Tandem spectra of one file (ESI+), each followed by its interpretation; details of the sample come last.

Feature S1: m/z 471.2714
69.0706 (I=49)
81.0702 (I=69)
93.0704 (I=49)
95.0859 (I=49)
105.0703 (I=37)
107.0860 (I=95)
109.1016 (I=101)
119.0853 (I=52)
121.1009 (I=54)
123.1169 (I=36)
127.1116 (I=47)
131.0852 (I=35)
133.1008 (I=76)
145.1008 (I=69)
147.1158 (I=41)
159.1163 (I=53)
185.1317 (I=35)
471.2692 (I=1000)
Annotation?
By mass alone: 127.1116 C8H15O+, 123.1169 C9H15+, 109.1016 C8H13+, 107.0860 C8H11+, 105.0703 C8H9+, 95.0859 C7H11+, 93.0704 C7H9+, 81.0702 C6H9+. Observed at 4.4 min.

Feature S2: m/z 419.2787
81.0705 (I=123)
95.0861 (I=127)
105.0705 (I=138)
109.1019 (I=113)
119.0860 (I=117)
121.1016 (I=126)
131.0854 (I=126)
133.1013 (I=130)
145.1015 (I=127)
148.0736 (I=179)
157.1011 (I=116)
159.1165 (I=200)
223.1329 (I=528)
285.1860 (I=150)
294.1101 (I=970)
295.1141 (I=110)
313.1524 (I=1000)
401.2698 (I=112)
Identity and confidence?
Composition C25H39O5+; not identified further. A better scan would help confirm this. (p = 0.96). Observed at 4.4 min.
Annotated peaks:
  81.0705 C6H9+
  95.0861 C7H11+
  105.0705 C8H9+
  109.1019 C8H13+
  119.0860 C9H11+
  121.1016 C9H13+
  131.0854 C10H11+
  133.1013 C10H13+
  145.1015 C11H13+
  157.1011 C12H13+
  159.1165 C12H15+
  223.1329 C13H19O3+
  285.1860 C19H25O2+
  401.2698 C25H37O4+

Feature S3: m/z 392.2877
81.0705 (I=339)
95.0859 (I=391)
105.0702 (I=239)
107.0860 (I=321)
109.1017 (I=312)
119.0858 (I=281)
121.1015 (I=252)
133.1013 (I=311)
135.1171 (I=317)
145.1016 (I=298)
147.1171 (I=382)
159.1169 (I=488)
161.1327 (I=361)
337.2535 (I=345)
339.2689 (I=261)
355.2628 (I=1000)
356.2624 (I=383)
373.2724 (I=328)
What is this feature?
C24H39O4+; most likely C24H38O4 as [M+H]+. No structure assigned. The selected precursor is its M+1 isotope peak. (p = 0.70). Observed at 4.6 min.

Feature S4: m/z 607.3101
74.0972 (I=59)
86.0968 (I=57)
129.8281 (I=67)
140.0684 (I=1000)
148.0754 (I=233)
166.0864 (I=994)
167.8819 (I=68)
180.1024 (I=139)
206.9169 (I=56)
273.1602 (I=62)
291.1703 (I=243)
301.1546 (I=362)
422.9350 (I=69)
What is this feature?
Tentative composition C33H43N4O7+. A better scan would help confirm this. (p = 0.67). Observed at 4.5 min.
Annotated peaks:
  74.0972 C4H12N+
  86.0968 C5H12N+
  148.0754 C9H10NO+
  166.0864 C9H12NO2+
  180.1024 C10H14NO2+
  273.1602 C16H21N2O2+
  291.1703 C16H23N2O3+
  301.1546 C17H21N2O3+

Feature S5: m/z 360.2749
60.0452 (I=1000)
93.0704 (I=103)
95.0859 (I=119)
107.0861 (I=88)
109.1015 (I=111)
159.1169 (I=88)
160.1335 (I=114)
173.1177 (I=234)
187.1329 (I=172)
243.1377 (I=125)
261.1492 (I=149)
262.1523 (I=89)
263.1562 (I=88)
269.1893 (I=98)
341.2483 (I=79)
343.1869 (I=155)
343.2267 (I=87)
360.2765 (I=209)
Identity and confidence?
Tentative composition C19H38NO5+. A better scan would help confirm this. (p = 0.83). Observed at 4.4 min.
Annotated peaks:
  60.0452 C2H6NO+
  93.0704 C7H9+
  95.0859 C7H11+
  107.0861 C8H11+
  109.1015 C8H13+
  159.1169 C12H15+
  160.1335 C8H18NO2+
  173.1177 C9H17O3+
  187.1329 C10H19O3+
  360.2765 C19H38NO5+ (precursor)

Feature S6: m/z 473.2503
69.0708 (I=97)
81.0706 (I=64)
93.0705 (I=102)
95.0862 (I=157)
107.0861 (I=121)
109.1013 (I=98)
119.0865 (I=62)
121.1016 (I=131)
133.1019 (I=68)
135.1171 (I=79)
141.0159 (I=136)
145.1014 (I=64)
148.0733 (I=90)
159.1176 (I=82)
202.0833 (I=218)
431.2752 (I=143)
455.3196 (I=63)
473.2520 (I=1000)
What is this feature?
Tentative composition C25H38NaO7+. (p = 0.56). Observed at 4.4 min.
Annotated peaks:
  69.0708 C5H9+
  81.0706 C6H9+
  93.0705 C7H9+
  95.0862 C7H11+
  107.0861 C8H11+
  109.1013 C8H13+
  119.0865 C9H11+
  121.1016 C9H13+
  133.1019 C10H13+
  135.1171 C10H15+
  141.0159 C4H6NaO4+
  145.1014 C11H13+
  159.1176 C12H15+
  473.2520 C25H38NaO7+ (precursor)

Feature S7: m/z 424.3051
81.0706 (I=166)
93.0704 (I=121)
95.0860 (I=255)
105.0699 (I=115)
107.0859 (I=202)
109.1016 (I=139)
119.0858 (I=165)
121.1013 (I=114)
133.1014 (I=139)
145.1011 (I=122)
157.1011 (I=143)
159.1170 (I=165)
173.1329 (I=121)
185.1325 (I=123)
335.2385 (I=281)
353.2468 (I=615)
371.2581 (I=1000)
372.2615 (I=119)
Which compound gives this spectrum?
[M+NH4]+ of C24H38O5; best candidate, uncertain: 3-Dehydrocholic acid, CC(CCC(=O)O)C1CCC2C3C(O)CC4CC(=O)CCC4(C)C3CC(O)C12C. Class: Steroids and steroid derivatives. (p = 0.51). Observed at 4.4 min.
Candidates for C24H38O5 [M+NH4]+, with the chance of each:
  3-Dehydrocholic acid, CC(CCC(=O)O)C1CCC2C3C(O)CC4CC(=O)CCC4(C)C3CC(O)C12C: 0.51
  6alpha,7alpha-Dihydroxy-3-oxo-5beta-cholan-24-oic Acid, CC(CCC(=O)O)C1CCC2C3C(O)C(O)C4CC(=O)CCC4(C)C3CCC12C: 0.06
  6beta,12alpha-Dihydroxy-3-oxo-5beta-cholan-24-oic Acid, CC(CCC(=O)O)C1CCC2C3CC(O)C4CC(=O)CCC4(C)C3CC(O)C12C: 0.05
  CC(CCC(=O)O)C1CCC2C3CCC4CC(O)CC(=O)C4(C)C3CC(O)C12C: 0.05
  other: 0.33
Annotated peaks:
  81.0706 C6H9+
  93.0704 C7H9+
  95.0860 C7H11+
  105.0699 C8H9+
  107.0859 C8H11+
  109.1016 C8H13+
  119.0858 C9H11+
  121.1013 C9H13+
  133.1014 C10H13+
  145.1011 C11H13+
  157.1011 C12H13+
  159.1170 C12H15+
  173.1329 C13H17+
  185.1325 C14H17+
  335.2385 C24H31O+
  371.2581 C24H35O3+

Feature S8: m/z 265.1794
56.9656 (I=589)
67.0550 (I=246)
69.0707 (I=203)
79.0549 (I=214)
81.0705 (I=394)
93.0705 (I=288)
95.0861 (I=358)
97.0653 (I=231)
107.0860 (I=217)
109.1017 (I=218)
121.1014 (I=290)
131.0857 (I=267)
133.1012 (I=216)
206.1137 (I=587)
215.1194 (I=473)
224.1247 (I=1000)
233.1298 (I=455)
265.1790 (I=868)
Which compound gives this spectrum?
Composition C16H25O3+; not identified further. (p = 0.96). Observed at 4.6 min.
Annotated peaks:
  67.0550 C5H7+
  69.0707 C5H9+
  79.0549 C6H7+
  81.0705 C6H9+
  93.0705 C7H9+
  95.0861 C7H11+
  97.0653 C6H9O+
  107.0860 C8H11+
  109.1017 C8H13+
  121.1014 C9H13+
  131.0857 C10H11+
  133.1012 C10H13+
  265.1790 C16H25O3+ (precursor)

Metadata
Organism: Rattus norvegicus
Mass spectrometer: Q Exactive
Treatment: control diet
Time: time point 2
Latitude and longitude as deposited: 42.06 N, 87.67 W
Strain: Sprague Dawley
Method: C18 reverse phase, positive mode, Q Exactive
Extract: methanol-water methanol-water (1:1)
Material: feces
Dataset: ONR Primary - Stool and Plasma
Keywords: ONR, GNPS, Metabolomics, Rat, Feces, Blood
